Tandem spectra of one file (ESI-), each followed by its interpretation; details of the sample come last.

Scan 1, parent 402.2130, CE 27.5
> 61.9883:999
> 59.0138:143 [C2H3O2-]
> 78.9590:103
> 121.0296:36
> 122.0334:32
-> Ion formula probably C19H32NO8-.

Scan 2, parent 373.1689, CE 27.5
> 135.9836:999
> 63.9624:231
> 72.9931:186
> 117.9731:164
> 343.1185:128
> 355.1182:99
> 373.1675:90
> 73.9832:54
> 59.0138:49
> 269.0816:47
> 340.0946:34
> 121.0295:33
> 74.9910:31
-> Tentative formulas, best first: C18H29O6S- (score 0.72, explains 59%). If right, neutral C18H30O6S, [M-H]-. Under C18H29O6S-: assigned ions: 72.9931 C2HO3-, 59.0138 C2H3O2-. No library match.

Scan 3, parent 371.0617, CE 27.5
> 209.0302:999 [C6H9O8-]
> 85.0295:554 [C4H5O2-]
> 191.0197:165 [C6H7O7-]
> 57.0345:77 [C3H5O-]
> 71.0138:73 [C3H3O2-]
> 210.0337:54
> 59.0137:48 [C2H3O2-]
> 133.0143:48 [C4H5O5-]
> 147.0298:42 [C5H7O5-]
> 89.0244:37
> 129.0196:34
-> Tentatively 2-O-caffeoylglucaric acid, O=C(C=Cc1ccc(O)c(O)c1)OC(C(=O)O)C(O)C(O)C(O)C(=O)O (C15H16O11, [M-H]-). Likely class: Organooxygen compounds.
Possible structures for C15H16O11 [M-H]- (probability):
- 2-O-caffeoylglucaric acid, O=C(C=Cc1ccc(O)c(O)c1)OC(C(=O)O)C(O)C(O)C(O)C(=O)O 0.66
- O=C(C=Cc1ccc(O)c(O)c1)OC(=O)C(O)C(O)C(O)C(O)C(=O)O 0.07
- other 0.27

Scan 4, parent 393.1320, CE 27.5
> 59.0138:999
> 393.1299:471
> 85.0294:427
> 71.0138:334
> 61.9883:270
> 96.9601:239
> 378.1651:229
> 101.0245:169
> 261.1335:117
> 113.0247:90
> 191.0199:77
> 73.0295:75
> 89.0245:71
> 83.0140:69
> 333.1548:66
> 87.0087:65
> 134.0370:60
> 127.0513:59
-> By mass alone: 127.0513 C5H7N2O2-, 113.0247 C5H5O3-, 101.0245 C4H5O3-, 89.0245 C3H5O3-, 87.0087 C3H3O3-, 85.0294 C4H5O2-, 83.0140 C4H3O2-, 73.0295 C3H5O2-, 71.0138 C3H3O2-, 59.0138 C2H3O2-. Formula: undetermined. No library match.

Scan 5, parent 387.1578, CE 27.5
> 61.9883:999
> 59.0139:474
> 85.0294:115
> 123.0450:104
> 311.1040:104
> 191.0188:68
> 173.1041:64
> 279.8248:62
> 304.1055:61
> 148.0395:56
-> By mass alone: 123.0450 C7H7O2-, 85.0294 C4H5O2-, 59.0139 C2H3O2-. Formula: undetermined. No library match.

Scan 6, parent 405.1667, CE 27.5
> 59.0138:999 [C2H3O2-]
> 243.1237:582 [C12H19O5-]
> 405.1713:395 [precursor]
> 199.1340:388 [C11H19O3-]
> 57.0345:325 [C3H5O-]
> 101.0242:293 [C4H5O3-]
> 71.0138:286 [C3H3O2-]
> 99.0452:286 [C5H7O2-]
> 85.0295:246 [C4H5O2-]
> 183.1024:162 [C10H15O3-]
> 61.9884:154
> 89.0245:142 [C3H5O3-]
> 225.1131:138 [C12H17O4-]
> 73.0293:95 [C3H5O2-]
> 113.0244:90 [C5H5O3-]
> 361.1862:84
> 115.9207:80
> 125.0242:78 [C6H5O3-]
-> Ion formula probably C20H25N2O7-.

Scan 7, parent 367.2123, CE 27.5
> 59.0138:999 [C2H3O2-]
-> Ion formula probably C20H31O6-.

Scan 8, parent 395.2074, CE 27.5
> 323.2226:999 [C19H31O4- loss of C2O3]
> 291.1968:640 [C18H27O3-]
> 125.0972:426 [C8H13O-]
> 163.1131:414 [C11H15O-]
> 69.9328:228
> 181.1234:208 [C11H17O2-]
> 165.0919:199 [C10H13O2-]
> 78.9589:180
> 207.1023:136 [C12H15O3-]
> 59.0137:121 [C2H3O2-]
> 305.2126:103 [C19H29O3- loss of C2H2O4]
> 61.9882:97
> 239.1288:97 [C13H19O4-]
> 97.0294:88 [C5H5O2-]
> 123.0819:83 [C8H11O-]
> 324.2281:74
> 292.1997:61
> 69.0344:58 [C4H5O-]
-> Ion C21H31O7-, likely [M-H]- of C21H32O7; structure open.

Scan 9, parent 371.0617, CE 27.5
> 209.0302:999 [C6H9O8-]
> 85.0295:373 [C4H5O2-]
> 191.0197:185 [C6H7O7-]
> 57.0345:48 [C3H5O-]
> 71.0138:46 [C3H3O2-]
> 210.0335:43
> 59.0137:39
> 129.0194:38
> 147.0302:36
-> Tentatively 2-O-caffeoylglucaric acid, O=C(C=Cc1ccc(O)c(O)c1)OC(C(=O)O)C(O)C(O)C(O)C(=O)O (C15H16O11, [M-H]-). Likely class: Organooxygen compounds.
Possible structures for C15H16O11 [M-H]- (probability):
- 2-O-caffeoylglucaric acid, O=C(C=Cc1ccc(O)c(O)c1)OC(C(=O)O)C(O)C(O)C(O)C(=O)O 0.66
- O=C(C=Cc1ccc(O)c(O)c1)OC(=O)C(O)C(O)C(O)C(O)C(=O)O 0.07
- other 0.27

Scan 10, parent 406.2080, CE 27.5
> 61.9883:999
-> Ion formula probably C18H32NO9-.

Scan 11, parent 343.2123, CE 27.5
> 209.1180:999 [C12H17O3-]
> 307.1917:259 [C18H27O4- loss of 2 H2O]
> 289.1813:194 [C18H25O3- loss of 3 H2O]
> 211.1344:139 [C12H19O3-]
> 171.1026:114 [C9H15O3-]
> 59.0136:99 [C2H3O2-]
> 83.0502:99 [C5H7O-]
> 115.0759:80 [C6H11O2-]
> 125.0971:79 [C8H13O-]
> 199.0972:77 [C10H15O4-]
> 163.1124:69 [C11H15O-]
> 201.1126:68
> 207.1024:64
> 134.8946:59
> 155.1077:55 [C9H15O2-]
> 210.1205:49
> 97.0661:46 [C6H9O-]
> 308.1977:44
-> [M-H]- of C18H32O6; a weak lead is delta14-10-PhytoF, CCC(O)C=CC1OC(C(O)CCCCCCCC(=O)O)CC1O or something close to it. Likely class: Fatty Acyls.
Possible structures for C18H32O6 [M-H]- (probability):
- delta14-10-PhytoF, CCC(O)C=CC1OC(C(O)CCCCCCCC(=O)O)CC1O 0.33
- FA 18:2+4O, CCC(O)C1CC(O)C(C=CC(O)CCCCCCCC(=O)O)O1 0.06
- delta10-13-PhytoF, CCC1OC(C(O)C=CC(O)CCCCCCCC(=O)O)CC1O 0.05
- delta14-9-PhytoF, CCC(O)C=CC(O)C1CC(O)C(CCCCCCCC(=O)O)O1 0.04
- other 0.52

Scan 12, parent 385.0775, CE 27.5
> 85.0295:999 [C4H5O2-]
> 191.0198:433 [C6H7O7- (*C(C(=O)O)C(O)C(O)C(O)C(=O)O)]
> 223.0458:335 [C7H11O8-]
> 209.0303:210 [C6H9O8- (*OC(C(=O)O)C(O)C(O)C(O)C(=O)O)]
> 57.0345:103 [C3H5O-]
> 59.0137:81 [C2H3O2- acetate or sugar cross-ring ion]
> 147.0300:71 [C5H7O5-]
> 71.0138:67 [C3H3O2-]
> 129.0194:63 [C5H5O4-]
> 135.0453:60 [C8H7O2-]
> 83.0139:37
> 179.0351:35
> 75.0088:32
> 111.0090:31
-> [M-H]- of C16H18O11, probably O-Feruloylgalactaric acid, COc1cc(C=CC(=O)OC(C(=O)O)C(O)C(O)C(O)C(=O)O)ccc1O. Likely class: Organooxygen compounds.
Possible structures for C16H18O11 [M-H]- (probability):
- O-Feruloylgalactaric acid, COc1cc(C=CC(=O)OC(C(=O)O)C(O)C(O)C(O)C(=O)O)ccc1O 0.81
- other 0.19

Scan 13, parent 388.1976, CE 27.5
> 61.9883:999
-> Ion formula probably C18H30NO8-.

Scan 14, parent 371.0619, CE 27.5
> 209.0302:999 [C6H9O8-]
> 85.0295:722 [C4H5O2-]
> 191.0197:219 [C6H7O7-]
> 71.0138:134 [C3H3O2-]
> 59.0138:102 [C2H3O2-]
> 57.0345:101 [C3H5O-]
> 133.0143:55 [C4H5O5-]
> 129.0194:52 [C5H5O4-]
> 135.0454:48 [C8H7O2-]
> 147.0296:46 [C5H7O5-]
> 111.0087:45 [C5H3O3-]
> 89.0244:43 [C3H5O3-]
> 210.0326:41
-> Tentatively 2-O-caffeoylglucaric acid, O=C(C=Cc1ccc(O)c(O)c1)OC(C(=O)O)C(O)C(O)C(O)C(=O)O (C15H16O11, [M-H]-). Likely class: Organooxygen compounds.
Possible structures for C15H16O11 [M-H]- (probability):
- 2-O-caffeoylglucaric acid, O=C(C=Cc1ccc(O)c(O)c1)OC(C(=O)O)C(O)C(O)C(O)C(=O)O 0.66
- O=C(C=Cc1ccc(O)c(O)c1)OC(=O)C(O)C(O)C(O)C(O)C(=O)O 0.07
- other 0.27

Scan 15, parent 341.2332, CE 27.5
> 341.2331:999 [precursor]
> 225.1496:177 [C13H21O3-]
> 171.1026:124 [C9H15O3-]
> 193.1233:117 [C12H17O2-]
> 97.0659:103 [C6H9O-]
> 243.1598:63 [C13H23O4- loss of C6H10O]
> 211.1336:55 [C12H19O3-]
> 84.0218:45
> 209.1175:35
> 69.0344:24 [C4H5O-]
> 291.1961:18
> 83.0502:17 [C5H7O-]
> 125.0971:16 [C8H13O-]
> 59.0137:15 [C2H3O2-]
> 183.1392:15 [C11H19O2-]
> 97.0296:14 [C5H5O2-]
> 226.1527:13
> 137.0969:12 [C9H13O-]
-> Tentatively the lipid FA 18:2;O3 methyl ester (C19H34O5, [M-H]-).

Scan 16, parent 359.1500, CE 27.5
> 359.1499:999 [precursor]
> 344.1262:471
> 109.0295:320 [C6H5O2-]
> 241.0505:229 [C14H9O4-]
> 313.1080:195 [C18H17O5- loss of C2H6O]
> 299.0923:164 [C17H15O5- loss of C3H8O]
> 255.0660:145 [C15H11O4-]
> 159.0452:133 [C10H7O2-]
> 329.1029:104 [C18H17O6- loss of C2H6]
> 189.0557:103 [C11H9O3-]
> 173.0606:88 [C11H9O2-]
> 240.0426:60 [C14H8O4-•]
> 269.0821:58 [C16H13O4- loss of C4H10O2]
> 343.1179:53
> 191.0715:51 [C11H11O3-]
> 203.0712:48 [C12H11O3-]
> 345.1294:47
> 267.0658:45
-> Composition C20H23O6-; not identified further.

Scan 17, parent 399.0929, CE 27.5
> 223.0458:999 [C7H11O8-]
> 85.0295:765 [C4H5O2-]
> 111.0088:340 [C5H3O3-]
> 205.0353:306 [C7H9O7-]
> 129.0195:290 [C5H5O4-]
> 205.9857:164
> 221.0088:160
> 57.0345:142 [C3H5O-]
> 134.0373:141 [C8H6O2-•]
> 399.0939:108 [precursor]
> 222.0172:84
> 83.0139:76 [C4H3O2-]
> 193.0508:75 [C10H9O4-]
> 101.0245:73 [C4H5O3-]
> 237.0397:71
> 71.0138:64 [C3H3O2-]
> 59.0137:54 [C2H3O2-]
> 206.9924:51
-> [M-H]- of C17H20O11; a weak lead is COc1cc(C=CC(=O)OC(C(=O)O)C(O)C(OC)C(O)C(=O)O)ccc1O or something close to it.
Possible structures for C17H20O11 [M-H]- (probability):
- COc1cc(C=CC(=O)OC(C(=O)O)C(O)C(OC)C(O)C(=O)O)ccc1O 0.23
- other 0.77

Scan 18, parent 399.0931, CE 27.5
> 85.0295:999 [C4H5O2-]
> 129.0194:435 [C5H5O4-]
> 111.0088:325 [C5H3O3-]
> 205.0352:282 [C7H9O7-]
> 223.0459:184 [C7H11O8-]
> 57.0345:173 [C3H5O-]
> 134.0375:106 [C8H6O2-•]
> 83.0138:102 [C4H3O2-]
> 193.0504:90 [C10H9O4-]
> 71.0138:56 [C3H3O2-]
> 55.0188:52 [C3H3O-]
> 101.0243:50 [C4H5O3-]
> 69.8985:34
-> [M-H]- of C17H20O11; a weak lead is COc1cc(C=CC(=O)OC(C(=O)O)C(O)C(OC)C(O)C(=O)O)ccc1O or something close to it.
Possible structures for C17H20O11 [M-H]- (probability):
- COc1cc(C=CC(=O)OC(C(=O)O)C(O)C(OC)C(O)C(=O)O)ccc1O 0.23
- other 0.77

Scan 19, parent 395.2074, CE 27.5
> 363.1812:999 [C20H27O6- loss of CH4O]
> 75.0088:661 [C2H3O3-]
> 103.0037:653 [C3H3O4-]
> 125.0972:537 [C8H13O-]
> 291.1975:438 [C18H27O3-]
> 323.2215:205
> 319.1906:183
> 163.1126:174 [C11H15O-]
> 193.0870:167 [C11H13O3-]
> 335.1854:158
> 165.0919:156 [C10H13O2-]
> 364.1859:141
> 181.1239:139 [C11H17O2-]
> 207.1034:135 [C12H15O3-]
> 59.0138:116 [C2H3O2-]
> 225.1131:107 [C12H17O4-]
> 301.1806:102 [C19H25O3- loss of C2H6O4]
> 61.9884:101
-> Ion formula probably C21H31O7-.

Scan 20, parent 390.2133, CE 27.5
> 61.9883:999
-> Ion formula probably C18H32NO8-.

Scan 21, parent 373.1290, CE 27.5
> 373.1292:999 [precursor]
> 289.0721:399 [C15H13O6- loss of C5H8O]
> 109.0294:232 [C6H5O2-]
> 59.0138:203 [C2H3O2-]
> 245.0815:158
> 203.0712:151 [C12H11O3-]
> 123.0453:147 [C7H7O2-]
> 125.0246:120 [C6H5O3-]
> 125.0608:111 [C7H9O2-]
> 205.0505:103 [C11H9O4-]
> 149.0245:95 [C8H5O3-]
> 151.0403:95 [C8H7O3-]
> 83.0138:86 [C4H3O2-]
> 209.0819:68 [C11H13O4-]
> 161.0608:67 [C10H9O2-]
> 247.0610:66 [C13H11O5-]
> 341.1961:61
> 221.0821:59 [C12H13O4-]
-> Ion formula probably C20H21O7-.

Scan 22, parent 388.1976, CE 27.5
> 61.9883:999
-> Ion formula probably C18H30NO8-.

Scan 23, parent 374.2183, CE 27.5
> 61.9883:999
> 59.0137:66 [C2H3O2-]
-> Ion formula probably C18H32NO7-.

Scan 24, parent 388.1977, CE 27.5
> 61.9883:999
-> Ion formula probably C18H30NO8-.

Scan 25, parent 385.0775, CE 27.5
> 85.0295:999 [C4H5O2-]
> 191.0198:276 [C6H7O7- (*C(C(=O)O)C(O)C(O)C(O)C(=O)O)]
> 57.0345:168 [C3H5O-]
> 209.0304:114 [C6H9O8- (*OC(C(=O)O)C(O)C(O)C(O)C(=O)O)]
> 147.0301:99 [C5H7O5-]
> 59.0138:89 [C2H3O2- acetate or sugar cross-ring ion]
> 129.0195:79 [C5H5O4-]
> 223.0455:58 [C7H11O8-]
> 134.0376:52
> 71.0140:51 [C3H3O2-]
> 111.0088:46 [C5H3O3-]
-> [M-H]- of C16H18O11, probably O-Feruloylgalactaric acid, COc1cc(C=CC(=O)OC(C(=O)O)C(O)C(O)C(O)C(=O)O)ccc1O. Likely class: Organooxygen compounds.
Possible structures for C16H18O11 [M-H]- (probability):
- O-Feruloylgalactaric acid, COc1cc(C=CC(=O)OC(C(=O)O)C(O)C(O)C(O)C(=O)O)ccc1O 0.82
- other 0.18

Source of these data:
Source given for the study: Begonia cucullata
Instrument: Q Exactive
Data set: Reference metabolome of Begonia cucullata, several tissues, redundant spectra removed
